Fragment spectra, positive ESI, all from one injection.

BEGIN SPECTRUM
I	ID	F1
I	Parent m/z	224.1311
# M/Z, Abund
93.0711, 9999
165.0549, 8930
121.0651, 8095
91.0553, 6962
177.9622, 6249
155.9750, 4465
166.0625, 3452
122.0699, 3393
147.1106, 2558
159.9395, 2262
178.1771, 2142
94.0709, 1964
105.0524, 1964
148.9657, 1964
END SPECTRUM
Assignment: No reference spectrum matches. Candidate ion formulas, none certain: C12H18NO3+, score 0.27. Mass differences fit C3H9N to 165.0549. By mass alone: 93.0711 C7H9+. tR 14.8 min.

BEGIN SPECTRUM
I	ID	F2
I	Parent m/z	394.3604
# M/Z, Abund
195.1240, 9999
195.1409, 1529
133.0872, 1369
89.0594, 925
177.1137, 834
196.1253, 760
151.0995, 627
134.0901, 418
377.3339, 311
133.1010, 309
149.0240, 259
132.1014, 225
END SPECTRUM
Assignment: Tentatively 2-[2-[2-(2-tridecan-7-yloxyethoxy)ethoxy]ethoxy]ethanol, CCCCCCC(CCCCCC)OCCOCCOCCOCCO or a related isomer (C21H44O5, [M+NH4]+). Class: Organooxygen compounds. This scan alone may not settle the call. tR 15.2 min.
Peak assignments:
  195.1240 = C8H19O5+
Ranked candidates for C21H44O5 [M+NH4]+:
  0.30 2-[2-[2-(2-tridecoxyethoxy)ethoxy]ethoxy]ethanol, CCCCCCCCCCCCCOCCOCCOCCOCCO
  0.03 2-[2-[2-(2-tridecan-7-yloxyethoxy)ethoxy]ethoxy]ethanol, CCCCCCC(CCCCCC)OCCOCCOCCOCCO
  0.03 CCCCCCCCCCCC(C)OCCOCCOCCOCCO (in silico)
  0.64 not listed

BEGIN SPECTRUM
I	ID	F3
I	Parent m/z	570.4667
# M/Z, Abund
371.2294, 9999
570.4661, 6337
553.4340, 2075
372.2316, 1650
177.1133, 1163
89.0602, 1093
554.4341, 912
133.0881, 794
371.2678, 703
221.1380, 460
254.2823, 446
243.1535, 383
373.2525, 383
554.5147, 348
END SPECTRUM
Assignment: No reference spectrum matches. Formula: undetermined. Mass differences fit NH3 to 553.4340. By mass alone: 89.0602 C4H9O2+. tR 15.1 min.

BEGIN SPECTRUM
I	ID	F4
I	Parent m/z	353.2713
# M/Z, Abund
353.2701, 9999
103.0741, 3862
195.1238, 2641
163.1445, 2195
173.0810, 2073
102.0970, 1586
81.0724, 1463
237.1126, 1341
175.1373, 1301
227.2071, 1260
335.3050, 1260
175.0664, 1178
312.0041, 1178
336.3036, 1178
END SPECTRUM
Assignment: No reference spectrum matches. Formula: undetermined. tR 15.3 min.

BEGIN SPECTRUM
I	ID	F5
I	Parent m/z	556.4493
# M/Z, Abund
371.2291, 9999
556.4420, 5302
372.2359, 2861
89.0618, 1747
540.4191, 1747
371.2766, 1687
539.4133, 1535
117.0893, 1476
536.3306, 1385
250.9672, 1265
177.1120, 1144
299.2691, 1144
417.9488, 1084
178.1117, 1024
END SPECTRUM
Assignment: Ion formula probably C28H62NO9+. This scan alone may not settle the call. tR 14.8 min.

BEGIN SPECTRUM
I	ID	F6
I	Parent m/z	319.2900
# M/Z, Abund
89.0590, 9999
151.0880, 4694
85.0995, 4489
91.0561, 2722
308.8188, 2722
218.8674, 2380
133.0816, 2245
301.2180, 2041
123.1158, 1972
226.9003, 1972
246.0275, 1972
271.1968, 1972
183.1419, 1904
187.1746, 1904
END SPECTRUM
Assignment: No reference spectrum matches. Formula: undetermined. By mass alone: 89.0590 C4H9O2+, 85.0995 C6H13+. tR 14.9 min.

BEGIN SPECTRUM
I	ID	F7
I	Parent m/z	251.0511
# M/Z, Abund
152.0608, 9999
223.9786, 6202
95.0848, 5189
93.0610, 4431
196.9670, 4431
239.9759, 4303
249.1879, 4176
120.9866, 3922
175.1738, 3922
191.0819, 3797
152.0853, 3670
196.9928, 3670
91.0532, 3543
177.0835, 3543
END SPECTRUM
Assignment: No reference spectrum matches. Formula: undetermined. tR 15.0 min.

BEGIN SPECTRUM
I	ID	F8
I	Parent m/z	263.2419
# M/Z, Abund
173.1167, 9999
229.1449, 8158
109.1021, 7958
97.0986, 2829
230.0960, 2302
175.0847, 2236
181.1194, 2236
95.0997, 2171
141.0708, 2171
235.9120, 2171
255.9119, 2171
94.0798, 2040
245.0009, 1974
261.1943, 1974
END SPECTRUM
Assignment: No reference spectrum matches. Formula: undetermined. tR 15.0 min.

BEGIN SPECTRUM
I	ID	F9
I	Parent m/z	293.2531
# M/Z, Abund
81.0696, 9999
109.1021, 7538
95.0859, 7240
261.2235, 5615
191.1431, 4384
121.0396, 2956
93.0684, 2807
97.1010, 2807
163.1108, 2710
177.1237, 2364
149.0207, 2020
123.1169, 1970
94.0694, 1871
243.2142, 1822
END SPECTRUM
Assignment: Ion formula probably C19H33O2+. This scan alone may not settle the call. tR 14.8 min.

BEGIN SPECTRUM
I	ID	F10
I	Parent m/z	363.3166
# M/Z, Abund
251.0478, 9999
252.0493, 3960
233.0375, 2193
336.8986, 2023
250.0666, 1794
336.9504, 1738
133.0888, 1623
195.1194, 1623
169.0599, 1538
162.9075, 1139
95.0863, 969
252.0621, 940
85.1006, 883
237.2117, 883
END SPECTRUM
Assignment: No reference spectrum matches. Formula: undetermined. By mass alone: 95.0863 C7H11+, 85.1006 C6H13+. tR 14.9 min.

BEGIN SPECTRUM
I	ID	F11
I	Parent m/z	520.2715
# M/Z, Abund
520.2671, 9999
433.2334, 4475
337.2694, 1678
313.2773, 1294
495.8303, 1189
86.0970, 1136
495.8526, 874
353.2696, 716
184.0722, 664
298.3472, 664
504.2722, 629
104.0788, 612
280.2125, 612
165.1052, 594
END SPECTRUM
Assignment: Probably LPS 16:0, C22H44NO9P, as [M+Na]+. Another ion of the same compound would help confirm this. tR 14.5 min.
Peak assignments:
  520.2671 = C22H44NNaO9P+ (precursor)
  313.2773 = C19H37O3+
  280.2125 = C13H30NO5+
  86.0970 = C5H12N+

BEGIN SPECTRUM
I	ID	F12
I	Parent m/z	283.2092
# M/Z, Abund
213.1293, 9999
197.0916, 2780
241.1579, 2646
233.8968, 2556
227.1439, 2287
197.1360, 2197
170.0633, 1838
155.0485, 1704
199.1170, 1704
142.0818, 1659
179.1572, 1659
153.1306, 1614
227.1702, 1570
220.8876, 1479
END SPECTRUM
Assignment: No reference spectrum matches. Candidate ion formulas, none certain: C20H27O+, score 0.23. Mass differences fit C3H6 to 241.1579, C4H8 to 227.1439. tR 15.0 min.

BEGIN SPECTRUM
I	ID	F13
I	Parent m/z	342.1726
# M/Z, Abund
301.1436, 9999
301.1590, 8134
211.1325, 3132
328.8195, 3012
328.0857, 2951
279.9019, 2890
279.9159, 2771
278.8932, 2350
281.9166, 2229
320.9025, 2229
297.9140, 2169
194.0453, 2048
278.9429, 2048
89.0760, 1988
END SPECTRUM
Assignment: Ion formula probably C20H24NO4+. Some main peaks are unassigned, so the spectrum may be mixed. tR 14.4 min.

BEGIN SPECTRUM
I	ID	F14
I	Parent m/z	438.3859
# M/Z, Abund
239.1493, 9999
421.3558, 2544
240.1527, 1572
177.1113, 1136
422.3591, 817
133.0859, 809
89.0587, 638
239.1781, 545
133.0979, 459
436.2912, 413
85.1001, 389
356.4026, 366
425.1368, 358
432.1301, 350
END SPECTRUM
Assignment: C23H52NO6+; most likely C23H48O6 as [M+NH4]+. No structure assigned. Class: Organooxygen compounds. tR 15.1 min.
Peak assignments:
  421.3558 = C23H49O6+ loss of NH3
  239.1493 = C10H23O6+
Ranked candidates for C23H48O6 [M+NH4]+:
  0.16 2-[2-[2-[2-(2-tridecoxyethoxy)ethoxy]ethoxy]ethoxy]ethanol, CCCCCCCCCCCCCOCCOCCOCCOCCOCCO
  0.12 CCCCCCCCCCCC(C)OCCOCCOCCOCCOCCO (in silico)
  0.72 not listed

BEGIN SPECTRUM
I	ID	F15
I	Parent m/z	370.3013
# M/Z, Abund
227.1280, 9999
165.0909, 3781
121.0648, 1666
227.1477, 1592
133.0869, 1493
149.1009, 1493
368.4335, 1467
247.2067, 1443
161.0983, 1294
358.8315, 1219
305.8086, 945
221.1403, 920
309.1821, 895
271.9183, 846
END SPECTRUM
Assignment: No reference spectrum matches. Candidate ion formulas, none certain: C21H40NO4+, score 0.09. tR 14.7 min.

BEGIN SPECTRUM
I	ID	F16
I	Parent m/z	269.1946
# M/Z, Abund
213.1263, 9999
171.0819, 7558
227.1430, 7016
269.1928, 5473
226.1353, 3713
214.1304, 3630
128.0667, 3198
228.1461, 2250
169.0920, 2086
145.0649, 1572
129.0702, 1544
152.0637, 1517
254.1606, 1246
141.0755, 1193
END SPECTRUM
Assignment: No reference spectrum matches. Candidate ion formulas, none certain: C19H25O+, score 0.32. tR 14.7 min.

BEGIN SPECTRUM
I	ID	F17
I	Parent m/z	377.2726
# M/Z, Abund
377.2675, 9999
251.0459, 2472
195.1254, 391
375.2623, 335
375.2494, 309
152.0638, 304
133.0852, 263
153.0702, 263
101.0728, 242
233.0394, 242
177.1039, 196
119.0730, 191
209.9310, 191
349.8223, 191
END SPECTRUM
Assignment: Ion formula probably C23H37O4+. The call may need more than this one scan. tR 15.0 min.

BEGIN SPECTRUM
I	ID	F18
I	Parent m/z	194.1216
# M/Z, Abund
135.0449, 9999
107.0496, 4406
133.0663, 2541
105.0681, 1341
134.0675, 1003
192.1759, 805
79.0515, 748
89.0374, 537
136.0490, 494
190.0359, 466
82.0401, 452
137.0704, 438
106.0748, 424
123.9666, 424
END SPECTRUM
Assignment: Ion formula probably C11H16NO2+. This scan alone may not settle the call. tR 14.9 min.
Peak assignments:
  135.0449 = C8H7O2+ loss of C3H9N
  133.0663 = C9H9O+ loss of C2H7NO
  107.0496 = C7H7O+ loss of C4H9NO
  105.0681 = C8H9+ loss of C3H7NO2
  89.0374 = C7H5+

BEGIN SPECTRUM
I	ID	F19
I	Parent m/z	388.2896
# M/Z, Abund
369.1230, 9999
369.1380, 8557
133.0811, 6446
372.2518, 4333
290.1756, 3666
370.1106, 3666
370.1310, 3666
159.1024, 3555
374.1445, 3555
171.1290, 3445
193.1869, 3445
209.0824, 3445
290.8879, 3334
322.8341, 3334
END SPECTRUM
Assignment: Ion formula probably C22H39NNaO3+. Another ion of the same compound would help confirm this. Some main peaks are unassigned, so the spectrum may be mixed. tR 14.6 min.

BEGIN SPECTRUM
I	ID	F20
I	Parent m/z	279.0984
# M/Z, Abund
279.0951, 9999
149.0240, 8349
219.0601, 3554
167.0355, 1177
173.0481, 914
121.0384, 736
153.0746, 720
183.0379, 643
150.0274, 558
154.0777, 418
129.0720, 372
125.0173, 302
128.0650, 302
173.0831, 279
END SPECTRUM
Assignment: Ion formula probably C18H16OP+. This scan alone may not settle the call. Some main peaks are unassigned, so the spectrum may be mixed. tR 15.1 min.

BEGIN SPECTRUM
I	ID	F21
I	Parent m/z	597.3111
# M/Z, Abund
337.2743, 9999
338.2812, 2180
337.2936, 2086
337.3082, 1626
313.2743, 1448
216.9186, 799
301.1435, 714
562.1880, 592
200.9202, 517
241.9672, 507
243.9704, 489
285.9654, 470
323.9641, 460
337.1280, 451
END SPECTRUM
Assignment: Tentatively the lipid LPI 18:2 (C27H49O12P, [M+H]+). tR 14.4 min.
Peak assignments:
  337.3082 = C22H41O2+
  337.2743 = C21H37O3+
  337.1280 = C10H26O10P+
  313.2743 = C19H37O3+

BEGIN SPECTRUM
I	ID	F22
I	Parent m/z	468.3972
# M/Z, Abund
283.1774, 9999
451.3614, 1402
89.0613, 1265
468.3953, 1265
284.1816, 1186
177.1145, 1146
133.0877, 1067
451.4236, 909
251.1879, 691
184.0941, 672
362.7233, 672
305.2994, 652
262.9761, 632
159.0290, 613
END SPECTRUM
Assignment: Ion formula probably C24H54NO7+. The call may need more than this one scan. tR 14.8 min.
Peak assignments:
  468.3953 = C24H54NO7+ (precursor)
  451.3614 = C24H51O7+ loss of NH3
  283.1774 = C12H27O7+

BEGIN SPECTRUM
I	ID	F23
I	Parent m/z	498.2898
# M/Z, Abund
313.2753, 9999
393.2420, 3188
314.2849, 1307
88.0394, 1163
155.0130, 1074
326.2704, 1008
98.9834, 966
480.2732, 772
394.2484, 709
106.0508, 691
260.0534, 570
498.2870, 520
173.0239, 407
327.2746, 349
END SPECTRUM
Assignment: Probably LPS 16:0, C22H44NO9P, as [M+H]+. tR 14.4 min.
Peak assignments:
  498.2870 = C22H45NO9P+ (precursor)
  480.2732 = C22H43NO8P+ loss of H2O
  393.2420 = C19H38O6P+
  326.2704 = C19H36NO3+
  313.2753 = C19H37O3+
  106.0508 = C3H8NO3+
  98.9834 = H4O4P+
  88.0394 = C3H6NO2+

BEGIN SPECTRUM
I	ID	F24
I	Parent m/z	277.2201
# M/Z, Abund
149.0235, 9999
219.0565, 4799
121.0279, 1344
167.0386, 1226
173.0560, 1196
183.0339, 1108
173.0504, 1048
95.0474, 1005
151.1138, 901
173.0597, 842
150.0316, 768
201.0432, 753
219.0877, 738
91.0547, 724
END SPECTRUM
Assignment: Ion formula probably C18H29O2+. This scan alone may not settle the call. Some main peaks are unassigned, so the spectrum may be mixed. tR 15.0 min.

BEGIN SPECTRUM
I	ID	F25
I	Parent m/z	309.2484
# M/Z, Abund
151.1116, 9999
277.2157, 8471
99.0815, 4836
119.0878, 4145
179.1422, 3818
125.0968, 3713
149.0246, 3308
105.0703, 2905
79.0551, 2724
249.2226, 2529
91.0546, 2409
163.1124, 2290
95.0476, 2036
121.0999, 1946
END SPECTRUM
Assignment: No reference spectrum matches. Candidate ion formulas, none certain: C19H33O3+, score 0.30. Mass differences fit C2H4O2 to 249.2226. By mass alone: 79.0551 C6H7+. tR 15.0 min.

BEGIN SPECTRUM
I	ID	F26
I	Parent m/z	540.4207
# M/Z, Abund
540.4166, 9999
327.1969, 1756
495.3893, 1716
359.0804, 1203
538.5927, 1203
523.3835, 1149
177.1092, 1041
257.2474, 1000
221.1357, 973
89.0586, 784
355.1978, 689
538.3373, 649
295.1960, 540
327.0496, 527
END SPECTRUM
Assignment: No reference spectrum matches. Formula: undetermined. By mass alone: 89.0586 C4H9O2+. tR 15.2 min.

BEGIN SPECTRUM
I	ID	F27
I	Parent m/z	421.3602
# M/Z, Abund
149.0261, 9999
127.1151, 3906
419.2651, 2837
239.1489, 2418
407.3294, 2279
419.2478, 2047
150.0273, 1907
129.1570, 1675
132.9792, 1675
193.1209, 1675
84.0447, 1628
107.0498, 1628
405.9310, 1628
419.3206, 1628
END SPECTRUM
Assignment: Ion formula probably C23H49O6+. Another ion of the same compound would help confirm this. Some main peaks are unassigned, so the spectrum may be mixed. tR 15.2 min.

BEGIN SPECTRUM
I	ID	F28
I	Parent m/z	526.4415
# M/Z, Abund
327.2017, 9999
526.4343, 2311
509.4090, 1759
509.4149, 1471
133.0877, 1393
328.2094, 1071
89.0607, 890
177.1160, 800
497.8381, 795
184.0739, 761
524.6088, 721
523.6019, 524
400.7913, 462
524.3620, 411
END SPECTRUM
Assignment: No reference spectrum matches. Formula: undetermined. Mass differences fit NH3 to 509.4149, NH3 to 509.4090. By mass alone: 89.0607 C4H9O2+. tR 15.1 min.

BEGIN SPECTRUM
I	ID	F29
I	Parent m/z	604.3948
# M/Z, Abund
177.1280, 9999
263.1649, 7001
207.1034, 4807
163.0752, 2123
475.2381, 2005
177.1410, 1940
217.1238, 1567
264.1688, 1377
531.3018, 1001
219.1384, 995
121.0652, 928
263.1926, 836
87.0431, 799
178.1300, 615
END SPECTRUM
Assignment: [M+NH4]+ of C34H50O8; best candidate, uncertain: Cc1cc(CCC(=O)OCCOCCOCCOC(=O)CCc2cc(C)c(O)c(C(C)(C)C)c2)cc(C(C)(C)C)c1O. This scan alone may not settle the call. tR 14.5 min.
Peak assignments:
  531.3018 = C30H43O8+ loss of C4H11N
  475.2381 = C26H35O8+
  263.1649 = C16H23O3+
  219.1384 = C14H19O2+
  217.1238 = C14H17O2+
  207.1034 = C12H15O3+
  177.1280 = C12H17O+
  163.0752 = C10H11O2+
  121.0652 = C8H9O+
  87.0431 = C4H7O2+
Ranked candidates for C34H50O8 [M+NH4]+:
  0.63 Cc1cc(CCC(=O)OCCOCCOCCOC(=O)CCc2cc(C)c(O)c(C(C)(C)C)c2)cc(C(C)(C)C)c1O
  0.37 not listed
